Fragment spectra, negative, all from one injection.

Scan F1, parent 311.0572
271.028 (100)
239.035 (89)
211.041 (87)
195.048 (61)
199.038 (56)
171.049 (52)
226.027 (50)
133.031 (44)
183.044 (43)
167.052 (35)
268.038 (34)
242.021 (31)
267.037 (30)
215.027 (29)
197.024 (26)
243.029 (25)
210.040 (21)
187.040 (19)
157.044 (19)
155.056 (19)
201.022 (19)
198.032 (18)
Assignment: The ion is C17H11O6-. Some main peaks are unassigned, so the spectrum may be mixed.

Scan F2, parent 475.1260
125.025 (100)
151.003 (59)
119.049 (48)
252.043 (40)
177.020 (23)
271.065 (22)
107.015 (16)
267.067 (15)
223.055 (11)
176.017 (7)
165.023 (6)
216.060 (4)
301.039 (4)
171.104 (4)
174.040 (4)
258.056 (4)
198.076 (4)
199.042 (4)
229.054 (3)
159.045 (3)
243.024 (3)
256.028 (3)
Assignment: C23H23O11-; most likely C23H24O11 as [M-H]-. No structure assigned. Class: Flavonoids. Confidence 0.81.
Peaks: 119.049 C8H7O-; 125.025 C6H5O3-; 171.104 C9H15O3-; 177.020 C9H5O4-; 252.043 C15H8O4-•; 267.067 C16H11O4-
Ranked candidates for C23H24O11 [M-H]-: CCOC(=O)C1OC(Oc2cc(O)c3c(c2)OC(c2ccccc2O)CC3=O)C(O)C(O)C1O 0.21; CC(=O)OCC1OC(Oc2ccc(C3CC(=O)c4c(O)cc(O)cc4O3)cc2)C(O)C(O)C1O 0.09; CC(=O)OCC1OC(Oc2cc(O)c3c(c2)OC(c2ccc(O)cc2)CC3=O)C(O)C(O)C1O 0.03; something else 0.67

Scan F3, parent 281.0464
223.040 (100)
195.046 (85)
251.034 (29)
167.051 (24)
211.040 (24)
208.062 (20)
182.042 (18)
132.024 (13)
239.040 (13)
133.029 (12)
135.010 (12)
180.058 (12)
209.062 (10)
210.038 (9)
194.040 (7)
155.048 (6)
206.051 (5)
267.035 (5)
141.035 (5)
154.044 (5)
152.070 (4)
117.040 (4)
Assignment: C16H9O5-; most likely C16H10O5 as [M-H]-. No structure assigned. Confidence 0.90.
Peaks: 133.029 C8H5O2- loss of C8H4O3; 167.051 C12H7O- loss of C4H2O4; 180.058 C13H8O-•; 195.046 C13H7O2- loss of C3H2O3; 211.040 C13H7O3- loss of C3H2O2

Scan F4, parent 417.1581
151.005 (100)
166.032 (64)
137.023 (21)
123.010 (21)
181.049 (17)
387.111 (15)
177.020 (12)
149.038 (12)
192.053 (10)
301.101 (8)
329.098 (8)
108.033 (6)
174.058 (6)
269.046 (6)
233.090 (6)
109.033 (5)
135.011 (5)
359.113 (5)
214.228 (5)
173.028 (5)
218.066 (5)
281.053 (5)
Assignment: The ion is C22H25O8-. Some main peaks are unassigned, so the spectrum may be mixed.

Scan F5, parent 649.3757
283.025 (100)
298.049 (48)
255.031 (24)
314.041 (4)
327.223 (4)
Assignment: Tentative composition C39H53O8-. Confidence 0.57.
Peaks: 298.049 C16H10O6-•

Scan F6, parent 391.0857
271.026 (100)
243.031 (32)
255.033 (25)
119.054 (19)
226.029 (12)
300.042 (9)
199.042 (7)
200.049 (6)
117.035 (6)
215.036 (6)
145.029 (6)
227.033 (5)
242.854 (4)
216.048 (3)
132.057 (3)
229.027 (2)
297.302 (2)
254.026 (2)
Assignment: Candidate ion formulas, none certain: C18H14F3N4OS-, score 0.78. If right, neutral C18H15F3N4OS, [M-H]-. If C18H14F3N4OS-: fragment formulas: 271.026 C10H6F3N4S-, 117.035 C8H5O-. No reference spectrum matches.

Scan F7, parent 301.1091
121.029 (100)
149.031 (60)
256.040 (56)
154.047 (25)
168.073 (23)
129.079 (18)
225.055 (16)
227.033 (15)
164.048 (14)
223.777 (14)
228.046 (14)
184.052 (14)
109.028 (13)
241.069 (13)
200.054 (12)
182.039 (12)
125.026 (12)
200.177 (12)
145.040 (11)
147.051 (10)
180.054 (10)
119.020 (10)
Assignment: The ion is C17H17O5-. Some main peaks are unassigned, so the spectrum may be mixed.

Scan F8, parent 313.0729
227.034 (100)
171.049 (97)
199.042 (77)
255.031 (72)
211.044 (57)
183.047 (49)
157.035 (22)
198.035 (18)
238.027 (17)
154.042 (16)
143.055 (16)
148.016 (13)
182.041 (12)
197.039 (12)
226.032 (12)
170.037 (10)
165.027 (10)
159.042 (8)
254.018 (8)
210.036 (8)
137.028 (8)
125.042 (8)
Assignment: C17H13O6-; most likely C17H14O6 as [M-H]-. No structure assigned. Some main peaks are unassigned, so the spectrum may be mixed.

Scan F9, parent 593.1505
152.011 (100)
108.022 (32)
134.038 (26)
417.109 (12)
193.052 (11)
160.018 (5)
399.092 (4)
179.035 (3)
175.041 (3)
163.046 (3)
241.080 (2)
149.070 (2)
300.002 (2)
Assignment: C27H29O15-; most likely C27H30O15 as [M-H]-. No structure assigned. Confidence 0.89.
Peaks: 108.022 C6H4O2-•; 152.011 C7H4O4-•; 193.052 C10H9O4-; 399.092 C17H19O11- loss of C10H10O4
Ranked candidates for C27H30O15 [M-H]-: COc1cc(C=CC(=O)OCC2(O)COC(OC3C(Oc4ccc(O)c(C(=O)O)c4)OCC(O)C3O)C2O)ccc1O (in silico) 0.10; something else 0.90

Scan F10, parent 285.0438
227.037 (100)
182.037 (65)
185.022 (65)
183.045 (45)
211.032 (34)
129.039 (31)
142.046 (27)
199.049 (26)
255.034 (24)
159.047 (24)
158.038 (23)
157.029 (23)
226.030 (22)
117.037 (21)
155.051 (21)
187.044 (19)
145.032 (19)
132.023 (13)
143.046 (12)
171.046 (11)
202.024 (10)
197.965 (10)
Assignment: C15H10ClN2O2-; most likely C15H11ClN2O2 as [M-H]-. No structure assigned.

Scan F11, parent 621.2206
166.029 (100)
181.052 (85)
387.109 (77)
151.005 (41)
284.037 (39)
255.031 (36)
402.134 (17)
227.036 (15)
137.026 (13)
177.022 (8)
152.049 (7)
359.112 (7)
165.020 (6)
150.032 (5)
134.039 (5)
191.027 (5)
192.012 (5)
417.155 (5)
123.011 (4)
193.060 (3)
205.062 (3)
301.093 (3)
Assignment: C30H37O14-; most likely C30H38O14 as [M-H]-. No structure assigned. Confidence 0.91.
Peaks: 165.020 C8H5O4-; 181.052 C9H9O4-; 227.036 C13H7O4-; 359.112 C19H19O7-; 387.109 C20H19O8-; 402.134 C21H22O8-•; 417.155 C22H25O8-
Ranked candidates for C30H38O14 [M-H]-: COc1cc(C2OCC3C(c4cc(OC)c(OC5OC(COC(C)=O)C(O)C(O)C5O)c(OC)c4)OCC23)cc(OC)c1O 0.39; something else 0.61

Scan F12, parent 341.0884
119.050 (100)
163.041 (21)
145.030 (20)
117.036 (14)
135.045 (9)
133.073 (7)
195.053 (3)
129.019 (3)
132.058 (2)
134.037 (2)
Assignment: Tentative composition C15H17O9-. Confidence 0.51.
Peaks: 119.050 C8H7O-; 135.045 C8H7O2-; 145.030 C9H5O2- loss of C6H12O7; 163.041 C9H7O3- loss of C6H10O6
Ranked candidates: O=C(C=Cc1ccc(O)cc1)OCC1OC(O)C(O)C1O as [M+HCOO]- 0.06; O=C(C=Cc1ccc(O)cc1)OC(C(=O)O)C(O)C(O)C(O)CO as [M-H]- (in silico) 0.04; something else 0.90

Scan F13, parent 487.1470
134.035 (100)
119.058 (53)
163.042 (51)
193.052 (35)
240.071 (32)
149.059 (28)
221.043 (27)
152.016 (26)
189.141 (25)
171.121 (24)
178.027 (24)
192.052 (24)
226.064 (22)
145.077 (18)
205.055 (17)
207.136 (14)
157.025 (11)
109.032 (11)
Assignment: C21H27O13-; most likely C21H28O13 as [M-H]-. No structure assigned. Some main peaks are unassigned, so the spectrum may be mixed.

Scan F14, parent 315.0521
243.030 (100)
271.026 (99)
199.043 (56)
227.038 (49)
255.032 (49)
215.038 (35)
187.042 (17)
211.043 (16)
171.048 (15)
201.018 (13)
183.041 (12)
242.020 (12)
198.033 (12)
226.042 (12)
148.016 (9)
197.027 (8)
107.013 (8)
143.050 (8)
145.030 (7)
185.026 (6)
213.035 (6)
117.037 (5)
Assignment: The ion is C16H11O7-.

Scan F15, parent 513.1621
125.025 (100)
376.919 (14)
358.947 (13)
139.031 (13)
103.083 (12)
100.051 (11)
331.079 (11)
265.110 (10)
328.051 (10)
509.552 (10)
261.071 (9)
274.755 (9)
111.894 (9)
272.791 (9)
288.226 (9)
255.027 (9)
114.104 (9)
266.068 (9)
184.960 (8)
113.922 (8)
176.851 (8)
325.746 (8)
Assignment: Low-mass fragments fit 125.025 C6H5O3-, 114.104 C5H12N3-, 100.051 C3H6N3O-. No formula scored well. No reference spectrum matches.
